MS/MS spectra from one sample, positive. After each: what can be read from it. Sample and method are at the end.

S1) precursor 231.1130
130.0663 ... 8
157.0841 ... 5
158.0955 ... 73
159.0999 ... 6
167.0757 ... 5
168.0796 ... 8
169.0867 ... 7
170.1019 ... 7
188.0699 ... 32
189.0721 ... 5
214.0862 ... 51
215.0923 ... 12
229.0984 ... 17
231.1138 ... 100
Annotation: Mass differences fit NH3 to 214.0862. Candidate ion formulas, none certain: C13H15N2O2+, score 0.95. The first would be C13H14N2O2 as [M+H]+. Under C13H15N2O2+: fragment formulas: 214.0862 C13H12NO2+, 188.0699 C11H10NO2+, 168.0796 C12H10N+, 158.0955 C11H12N+. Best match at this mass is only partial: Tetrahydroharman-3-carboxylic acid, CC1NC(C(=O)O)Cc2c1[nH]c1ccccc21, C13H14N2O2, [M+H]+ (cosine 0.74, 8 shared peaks). Retention 135 s.

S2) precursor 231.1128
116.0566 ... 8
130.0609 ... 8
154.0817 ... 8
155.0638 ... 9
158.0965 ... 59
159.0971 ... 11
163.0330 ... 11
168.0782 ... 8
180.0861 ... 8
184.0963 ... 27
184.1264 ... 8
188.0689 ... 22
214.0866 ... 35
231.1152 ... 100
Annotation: Mass differences fit NH3 to 214.0866. Small ions: 158.0965 C11H12N+. Retention 136 s.

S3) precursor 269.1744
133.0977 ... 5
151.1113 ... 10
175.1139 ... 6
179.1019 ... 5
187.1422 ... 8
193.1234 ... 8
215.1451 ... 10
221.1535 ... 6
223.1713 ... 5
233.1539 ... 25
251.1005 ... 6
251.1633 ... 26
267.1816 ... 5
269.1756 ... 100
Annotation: Likely formula C15H24O4 ([M+H]+, ion C15H25O4+). Retention 139 s.

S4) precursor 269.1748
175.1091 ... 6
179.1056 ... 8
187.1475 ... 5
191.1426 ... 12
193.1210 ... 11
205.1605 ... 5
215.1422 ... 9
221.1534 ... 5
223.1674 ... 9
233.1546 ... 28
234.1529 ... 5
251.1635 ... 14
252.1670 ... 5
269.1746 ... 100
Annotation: Likely formula C15H24O4 ([M+H]+, ion C15H25O4+). Retention 140 s.
Ranked candidates for C15H24O4 [M+H]+: Deoxydihydro-artemisinin, CC1CCC2C(C)C(O)OC3OC4(C)CCC1C32O4 (10%) | CC1CCC2C(C)COC3OC4(C)CCC1C32OO4 (3%) | none of these (87%)
Fragment ions: m/z 269.1746 precursor | m/z 251.1635 C15H23O3+ loss of H2O | m/z 223.1674 C14H23O2+ loss of CH2O2 | m/z 221.1534 C14H21O2+ loss of CH4O2 | m/z 215.1422 C15H19O+ loss of 3 H2O | m/z 193.1210 C12H17O2+ loss of C3H8O2 | m/z 191.1426 C13H19O+ loss of C2H6O3 | m/z 187.1475 C14H19+ loss of CH6O4 | m/z 179.1056 C11H15O2+ loss of C4H10O2

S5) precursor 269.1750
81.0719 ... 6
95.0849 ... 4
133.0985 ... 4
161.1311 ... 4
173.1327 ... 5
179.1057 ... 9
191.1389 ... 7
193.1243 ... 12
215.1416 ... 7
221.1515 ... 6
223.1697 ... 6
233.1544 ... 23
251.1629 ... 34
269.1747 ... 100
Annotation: Likely formula C15H24O4 ([M+H]+, ion C15H25O4+). Retention 141 s.
Ranked candidates for C15H24O4 [M+H]+: Deoxydihydro-artemisinin, CC1CCC2C(C)C(O)OC3OC4(C)CCC1C32O4 (9%) | CC1CCC2C(C)COC3OC4(C)CCC1C32OO4 (3%) | none of these (88%)
Fragment ions: m/z 269.1747 precursor | m/z 251.1629 C15H23O3+ loss of H2O | m/z 223.1697 C14H23O2+ loss of CH2O2 | m/z 221.1515 C14H21O2+ loss of CH4O2 | m/z 215.1416 C15H19O+ loss of 3 H2O | m/z 179.1057 C11H15O2+ loss of C4H10O2 | m/z 173.1327 C13H17+ loss of C2H8O4 | m/z 161.1311 C12H17+ | m/z 95.0849 C7H11+

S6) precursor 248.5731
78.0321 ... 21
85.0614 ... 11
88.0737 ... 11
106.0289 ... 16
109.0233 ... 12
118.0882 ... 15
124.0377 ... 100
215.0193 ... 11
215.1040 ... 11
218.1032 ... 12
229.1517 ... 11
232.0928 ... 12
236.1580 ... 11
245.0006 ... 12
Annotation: No annotation. Retention 146 s.

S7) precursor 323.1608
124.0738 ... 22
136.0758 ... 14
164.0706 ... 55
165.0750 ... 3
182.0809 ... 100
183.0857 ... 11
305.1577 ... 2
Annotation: Tentative composition C16H23N2O5+. Retention 151 s.
Fragment ions: m/z 182.0809 C9H12NO3+ | m/z 164.0706 C9H10NO2+ | m/z 136.0758 C8H10NO+

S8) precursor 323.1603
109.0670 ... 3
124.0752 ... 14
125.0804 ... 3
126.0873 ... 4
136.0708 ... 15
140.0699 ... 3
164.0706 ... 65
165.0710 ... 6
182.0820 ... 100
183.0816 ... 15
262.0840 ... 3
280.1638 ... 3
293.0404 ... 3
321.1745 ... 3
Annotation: Tentative composition C16H23N2O5+. This scan alone may not settle the call. Retention 152 s.

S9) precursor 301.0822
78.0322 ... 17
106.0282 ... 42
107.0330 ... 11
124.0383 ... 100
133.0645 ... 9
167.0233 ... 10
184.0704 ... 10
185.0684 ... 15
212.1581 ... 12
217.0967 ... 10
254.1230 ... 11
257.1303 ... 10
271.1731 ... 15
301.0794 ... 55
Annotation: Not annotated. Retention 160 s.

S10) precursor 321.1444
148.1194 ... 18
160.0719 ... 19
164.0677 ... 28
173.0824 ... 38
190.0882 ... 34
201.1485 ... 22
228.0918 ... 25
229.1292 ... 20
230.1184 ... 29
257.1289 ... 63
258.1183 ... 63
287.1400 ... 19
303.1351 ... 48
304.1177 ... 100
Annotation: Tentative composition C16H21N2O5+. Retention 161 s.

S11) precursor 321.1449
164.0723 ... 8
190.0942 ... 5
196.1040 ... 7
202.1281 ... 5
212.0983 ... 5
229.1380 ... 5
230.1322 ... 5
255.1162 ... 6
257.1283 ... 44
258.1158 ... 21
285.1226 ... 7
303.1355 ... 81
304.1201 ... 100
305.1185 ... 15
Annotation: Tentative composition C16H21N2O5+. This scan alone may not settle the call. Retention 162 s.

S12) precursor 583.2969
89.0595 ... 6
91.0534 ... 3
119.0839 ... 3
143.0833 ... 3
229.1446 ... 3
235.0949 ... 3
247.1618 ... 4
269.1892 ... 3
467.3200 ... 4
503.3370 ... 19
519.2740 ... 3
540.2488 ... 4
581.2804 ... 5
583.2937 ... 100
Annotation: Mass differences fit SO3 to 503.3370. Small ions: 91.0534 C7H7+, 89.0595 C4H9O2+. Possible markers: 91.0534 (benzyl or tropylium), 89.0595 (polyethylene glycol unit). Retention 164 s.

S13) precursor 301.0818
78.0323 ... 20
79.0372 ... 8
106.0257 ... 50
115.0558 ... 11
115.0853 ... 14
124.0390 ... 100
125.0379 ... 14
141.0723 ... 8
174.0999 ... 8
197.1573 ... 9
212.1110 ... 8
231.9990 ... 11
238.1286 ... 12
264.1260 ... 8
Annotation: Tentative composition C15H13N2O5+. Retention 164 s.
Fragment ions: m/z 124.0390 C6H6NO2+

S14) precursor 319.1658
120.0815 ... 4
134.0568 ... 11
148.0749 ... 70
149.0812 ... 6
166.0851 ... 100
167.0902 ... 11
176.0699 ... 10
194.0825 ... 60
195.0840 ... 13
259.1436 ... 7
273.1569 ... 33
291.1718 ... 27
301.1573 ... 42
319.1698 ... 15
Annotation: Likely formula C17H22N2O4 ([M+H]+, ion C17H23N2O4+). This scan alone may not settle the call. Retention 165 s.
Ranked candidates for C17H22N2O4 [M+H]+: CCc1c(Cc2[nH]c(C(=O)O)c(C)c2CC)[nH]c(C(=O)O)c1C (17%) | none of these (83%)
Fragment ions: m/z 259.1436 C15H19N2O2+ loss of C2H4O2 | m/z 176.0699 C10H10NO2+ | m/z 166.0851 C9H12NO2+ | m/z 148.0749 C9H10NO+

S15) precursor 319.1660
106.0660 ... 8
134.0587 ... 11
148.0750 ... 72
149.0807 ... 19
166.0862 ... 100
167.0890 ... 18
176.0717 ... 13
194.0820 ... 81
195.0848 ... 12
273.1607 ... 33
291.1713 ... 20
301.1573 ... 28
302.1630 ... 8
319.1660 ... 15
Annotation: Ion formula C17H23N2O4+; adduct and structure open. This scan alone may not settle the call. Retention 167 s.

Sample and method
Sample origin: Homo sapiens
Acquired on: maXis
Study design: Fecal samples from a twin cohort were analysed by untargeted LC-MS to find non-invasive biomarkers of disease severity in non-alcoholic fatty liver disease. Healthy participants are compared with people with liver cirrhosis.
Extract: methanol-water (1:1)
Method: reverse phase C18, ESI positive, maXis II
Material: feces
Clinical group: healthy
Data set: twin study
Keywords: fecal, NAFLD, twins
MassIVE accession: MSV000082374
